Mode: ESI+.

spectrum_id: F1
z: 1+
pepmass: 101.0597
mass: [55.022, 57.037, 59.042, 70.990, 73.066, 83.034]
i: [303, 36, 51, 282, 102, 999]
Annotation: Tentative composition C5H9O2+. Another ion of the same compound would help confirm this. Some main peaks are unassigned, so the spectrum may be mixed. Observed at 7.7 min. CE 35.

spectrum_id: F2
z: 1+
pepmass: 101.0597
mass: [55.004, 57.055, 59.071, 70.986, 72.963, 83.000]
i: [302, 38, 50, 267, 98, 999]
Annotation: Tentative composition C5H9O2+. Some main peaks are unassigned, so the spectrum may be mixed. Observed at 7.7 min. CE 35.

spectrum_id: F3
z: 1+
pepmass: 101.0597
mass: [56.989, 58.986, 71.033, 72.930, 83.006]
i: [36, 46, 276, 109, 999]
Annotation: Tentative composition C5H9O2+. Another ion of the same compound would help confirm this. Some main peaks are unassigned, so the spectrum may be mixed. Observed at 7.8 min. CE 35.

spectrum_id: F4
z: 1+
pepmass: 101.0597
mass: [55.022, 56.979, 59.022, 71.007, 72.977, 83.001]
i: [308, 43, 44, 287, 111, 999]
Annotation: Tentative composition C5H9O2+. Some main peaks are unassigned, so the spectrum may be mixed. Observed at 7.8 min. CE 35.

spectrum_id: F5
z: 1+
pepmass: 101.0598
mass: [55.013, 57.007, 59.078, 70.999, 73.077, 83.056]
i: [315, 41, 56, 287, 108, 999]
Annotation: Tentative composition C5H9O2+. Some main peaks are unassigned, so the spectrum may be mixed. Observed at 7.9 min. CE 35.

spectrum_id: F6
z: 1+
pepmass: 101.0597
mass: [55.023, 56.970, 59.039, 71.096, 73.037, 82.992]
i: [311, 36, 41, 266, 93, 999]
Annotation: Tentative composition C5H9O2+. Some main peaks are unassigned, so the spectrum may be mixed. Observed at 7.9 min. CE 35.

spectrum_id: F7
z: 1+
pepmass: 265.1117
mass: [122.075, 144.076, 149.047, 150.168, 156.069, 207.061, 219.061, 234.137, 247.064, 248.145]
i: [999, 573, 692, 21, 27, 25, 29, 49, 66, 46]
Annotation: [M]+ of C12H17N4OS; best candidate, uncertain: Thiamine, Cc1ncc(C[n+]2csc(CCO)c2C)c(N)n1. Some main peaks are unassigned, so the spectrum may be mixed. Observed at 7.9 min. CE 35.

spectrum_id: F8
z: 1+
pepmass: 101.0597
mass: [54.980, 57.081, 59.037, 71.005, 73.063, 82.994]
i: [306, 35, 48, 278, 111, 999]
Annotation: Tentative composition C5H9O2+. Some main peaks are unassigned, so the spectrum may be mixed. Observed at 7.9 min. CE 35.

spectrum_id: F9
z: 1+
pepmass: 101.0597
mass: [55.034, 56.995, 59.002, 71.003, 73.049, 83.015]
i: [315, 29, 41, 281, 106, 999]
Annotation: Tentative composition C5H9O2+. This scan alone may not settle the call. Some main peaks are unassigned, so the spectrum may be mixed. Observed at 8.0 min. CE 35.

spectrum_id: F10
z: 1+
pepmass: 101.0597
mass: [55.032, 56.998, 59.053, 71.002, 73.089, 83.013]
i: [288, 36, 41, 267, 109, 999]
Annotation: Tentative composition C5H9O2+. This scan alone may not settle the call. Some main peaks are unassigned, so the spectrum may be mixed. Observed at 8.0 min. CE 35.

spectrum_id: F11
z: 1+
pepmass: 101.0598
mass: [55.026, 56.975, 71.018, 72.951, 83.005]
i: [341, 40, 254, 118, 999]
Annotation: Ion formula C5H9O2+; adduct and structure open. This scan alone may not settle the call. Some main peaks are unassigned, so the spectrum may be mixed. Observed at 8.0 min. CE 35.

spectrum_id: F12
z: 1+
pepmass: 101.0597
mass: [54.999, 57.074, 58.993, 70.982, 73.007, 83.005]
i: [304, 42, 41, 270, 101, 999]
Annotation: Ion formula C5H9O2+; adduct and structure open. This scan alone may not settle the call. Some main peaks are unassigned, so the spectrum may be mixed. Observed at 8.1 min. CE 35.

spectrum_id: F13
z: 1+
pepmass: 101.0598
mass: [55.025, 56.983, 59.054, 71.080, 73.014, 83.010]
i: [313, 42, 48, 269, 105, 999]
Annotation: Tentative composition C5H9O2+. This scan alone may not settle the call. Some main peaks are unassigned, so the spectrum may be mixed. Observed at 8.2 min. CE 35.

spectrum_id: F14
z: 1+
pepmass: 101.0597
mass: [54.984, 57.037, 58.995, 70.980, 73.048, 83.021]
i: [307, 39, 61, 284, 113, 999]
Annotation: Tentative composition C5H9O2+. Some main peaks are unassigned, so the spectrum may be mixed. Observed at 8.2 min. CE 35.

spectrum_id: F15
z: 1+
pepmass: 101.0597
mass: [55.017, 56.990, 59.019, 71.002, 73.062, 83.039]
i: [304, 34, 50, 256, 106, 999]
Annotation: Tentative composition C5H9O2+. Some main peaks are unassigned, so the spectrum may be mixed. Observed at 8.3 min. CE 35.

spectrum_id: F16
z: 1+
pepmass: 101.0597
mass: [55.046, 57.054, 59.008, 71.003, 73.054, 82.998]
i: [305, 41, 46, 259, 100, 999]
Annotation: Tentative composition C5H9O2+. Some main peaks are unassigned, so the spectrum may be mixed. Observed at 8.3 min. CE 35.

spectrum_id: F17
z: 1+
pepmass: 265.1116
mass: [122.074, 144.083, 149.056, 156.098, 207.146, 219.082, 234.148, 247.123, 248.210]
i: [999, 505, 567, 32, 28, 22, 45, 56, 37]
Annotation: [M]+ of C12H17N4OS; a weak lead is Thiamine, Cc1ncc(C[n+]2csc(CCO)c2C)c(N)n1 or something close to it. Estimated probability 0.67. Observed at 8.3 min. CE 35.
Peak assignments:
144.083: C7H14NS+
122.074: C3H12N3S+
Candidates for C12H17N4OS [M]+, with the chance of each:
Thiamine, Cc1ncc(C[n+]2csc(CCO)c2C)c(N)n1 (44%)
Cc1nc(N)cc(C[n+]2csc(CCO)c2C)n1 (14%)
something else (42%)

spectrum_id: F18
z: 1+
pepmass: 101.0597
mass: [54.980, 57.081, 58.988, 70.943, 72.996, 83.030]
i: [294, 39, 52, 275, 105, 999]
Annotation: Tentative composition C5H9O2+. This scan alone may not settle the call. Some main peaks are unassigned, so the spectrum may be mixed. Observed at 8.3 min. CE 35.

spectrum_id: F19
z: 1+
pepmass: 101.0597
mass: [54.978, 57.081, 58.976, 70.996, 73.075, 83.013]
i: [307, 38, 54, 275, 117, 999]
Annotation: Tentative composition C5H9O2+. Some main peaks are unassigned, so the spectrum may be mixed. Observed at 8.4 min. CE 35.

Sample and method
Listed for the study as a whole: Physcomitrium patens, blank sample
Instrument: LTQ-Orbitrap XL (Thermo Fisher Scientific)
Run details: tissue: gametophore; treatment: 34S treatment; organism: Physcomitrium patens; strain: Gransden
Dataset: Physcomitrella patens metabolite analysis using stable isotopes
